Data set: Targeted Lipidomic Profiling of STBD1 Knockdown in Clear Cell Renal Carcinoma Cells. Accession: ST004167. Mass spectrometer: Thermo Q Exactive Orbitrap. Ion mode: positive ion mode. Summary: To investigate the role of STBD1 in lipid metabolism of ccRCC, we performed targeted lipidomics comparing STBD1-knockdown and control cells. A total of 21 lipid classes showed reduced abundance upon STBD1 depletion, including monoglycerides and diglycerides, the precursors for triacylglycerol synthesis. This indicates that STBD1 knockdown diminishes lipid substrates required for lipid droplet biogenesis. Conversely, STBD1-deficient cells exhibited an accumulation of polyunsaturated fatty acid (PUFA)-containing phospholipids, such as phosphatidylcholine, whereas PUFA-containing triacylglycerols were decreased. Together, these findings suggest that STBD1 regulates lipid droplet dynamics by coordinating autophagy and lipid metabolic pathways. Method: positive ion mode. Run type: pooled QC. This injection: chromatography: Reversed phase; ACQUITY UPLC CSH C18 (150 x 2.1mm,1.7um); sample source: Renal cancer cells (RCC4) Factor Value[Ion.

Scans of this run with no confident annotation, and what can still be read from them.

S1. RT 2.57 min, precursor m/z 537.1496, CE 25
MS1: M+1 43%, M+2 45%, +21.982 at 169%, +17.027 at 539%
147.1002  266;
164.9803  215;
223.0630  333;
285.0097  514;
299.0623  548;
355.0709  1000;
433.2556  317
Likely siloxane background ion. This scan alone may not settle the call.

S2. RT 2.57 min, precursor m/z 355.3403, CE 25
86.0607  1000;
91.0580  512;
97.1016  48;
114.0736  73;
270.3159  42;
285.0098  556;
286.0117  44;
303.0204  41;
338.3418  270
Composition C22H44NO2+; not identified further. What was isolated is the M+1 isotope of that ion. The spectrum may be mixed.

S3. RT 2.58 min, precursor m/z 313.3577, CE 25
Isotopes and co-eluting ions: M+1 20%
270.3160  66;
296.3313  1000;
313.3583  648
Composition C20H45N2+; not identified further.

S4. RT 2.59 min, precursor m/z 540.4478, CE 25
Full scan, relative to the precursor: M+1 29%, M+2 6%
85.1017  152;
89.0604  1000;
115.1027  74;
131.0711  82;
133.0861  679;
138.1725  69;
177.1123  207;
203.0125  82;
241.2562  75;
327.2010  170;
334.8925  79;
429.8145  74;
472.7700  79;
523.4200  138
[M+NH4]+ of C28H58O8; a weak lead is CCCCCCCCCCCCCCOCCOCCOCCOCCOCCOCCOCCO or something close to it.
Fragment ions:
85.1017: C6H13+
131.0711: C6H11O3+
Possible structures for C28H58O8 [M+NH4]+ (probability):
58% CCCCCCCCCCCCCCOCCOCCOCCOCCOCCOCCOCCO
42% something else

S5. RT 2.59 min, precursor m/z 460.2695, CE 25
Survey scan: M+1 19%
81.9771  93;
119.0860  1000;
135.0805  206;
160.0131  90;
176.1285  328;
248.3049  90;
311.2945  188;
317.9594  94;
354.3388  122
Tentative composition C26H38NO6+. This scan alone may not settle the call.
Fragment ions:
119.0860: C9H11+
135.0805: C9H11O+
176.1285: C8H18NO3+

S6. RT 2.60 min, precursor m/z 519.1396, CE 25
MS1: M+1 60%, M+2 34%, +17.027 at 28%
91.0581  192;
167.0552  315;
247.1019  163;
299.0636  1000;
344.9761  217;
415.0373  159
Likely siloxane background ion.

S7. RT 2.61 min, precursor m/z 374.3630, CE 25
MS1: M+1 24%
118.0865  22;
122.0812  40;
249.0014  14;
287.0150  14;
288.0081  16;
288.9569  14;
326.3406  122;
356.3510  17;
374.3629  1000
Tentative composition C22H48NO3+. This scan alone may not settle the call.

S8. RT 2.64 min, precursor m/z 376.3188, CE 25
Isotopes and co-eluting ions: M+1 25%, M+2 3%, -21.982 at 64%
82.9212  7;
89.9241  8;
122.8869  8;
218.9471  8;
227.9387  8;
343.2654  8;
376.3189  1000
Composition C22H43NNaO2+; not identified further. Another ion of the same compound would help confirm this.

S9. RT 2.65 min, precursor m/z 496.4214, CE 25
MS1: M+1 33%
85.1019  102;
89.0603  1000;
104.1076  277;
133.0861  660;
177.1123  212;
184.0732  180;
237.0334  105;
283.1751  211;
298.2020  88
Composition C26H58NO7+; not identified further. Likely class: Organooxygen compounds. This scan alone may not settle the call.
Fragment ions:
85.1019: C6H13+

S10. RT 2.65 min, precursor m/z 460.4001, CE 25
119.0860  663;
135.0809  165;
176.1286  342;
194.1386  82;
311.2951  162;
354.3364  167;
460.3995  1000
Ranked ion formulas (unconfirmed): C26H54NO5+ (score 0.81, explains 76%). Under C26H54NO5+: fragment formulas: 311.2951 C20H39O2+, 194.1386 C8H20NO4+, 176.1286 C8H18NO3+, 135.0809 C9H11O+, 119.0860 C9H11+. The spectrum may be mixed.

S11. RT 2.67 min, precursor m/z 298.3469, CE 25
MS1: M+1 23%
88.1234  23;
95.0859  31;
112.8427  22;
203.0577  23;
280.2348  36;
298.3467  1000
Tentative composition C20H44N+.

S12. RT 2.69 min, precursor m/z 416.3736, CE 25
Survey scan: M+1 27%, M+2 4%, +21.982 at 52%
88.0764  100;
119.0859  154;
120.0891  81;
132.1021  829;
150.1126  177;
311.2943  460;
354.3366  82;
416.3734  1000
[M+H]+ of C24H49NO4; a weak lead is CCCCCCCCCCCCCCCCCC(=O)OCCN(CCO)CCO or something close to it. Likely class: Fatty Acyls.
Fragment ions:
88.0764: C4H10NO+
119.0859: C9H11+
132.1021: C6H14NO2+
150.1126: C6H16NO3+
416.3734: C24H50NO4+ (precursor)
Possible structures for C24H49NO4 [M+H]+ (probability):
61% CCCCCCCCCCCCCCCCCC(=O)OCCN(CCO)CCO
39% something else

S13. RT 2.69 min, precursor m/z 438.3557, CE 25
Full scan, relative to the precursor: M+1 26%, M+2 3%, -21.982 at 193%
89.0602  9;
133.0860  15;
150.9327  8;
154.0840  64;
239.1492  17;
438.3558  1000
[M+Na]+ of C24H49NO4; a weak lead is CCCCCCCCCCCCCCCCCC(=O)OCCN(CCO)CCO or something close to it. Likely class: Fatty Acyls. Another ion of the same compound would help confirm this.
Fragment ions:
154.0840: C6H13NNaO2+
438.3558: C24H49NNaO4+ (precursor)

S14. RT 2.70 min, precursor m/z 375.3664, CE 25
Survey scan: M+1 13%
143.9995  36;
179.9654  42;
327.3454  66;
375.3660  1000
Tentative composition C22H48NO3+. What was isolated is the M+1 isotope of that ion.

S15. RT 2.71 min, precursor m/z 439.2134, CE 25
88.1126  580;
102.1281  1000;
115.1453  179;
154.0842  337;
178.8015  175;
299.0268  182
By mass alone: 102.1281 C6H16N+, 88.1126 C5H14N+. The spectrum may be mixed.
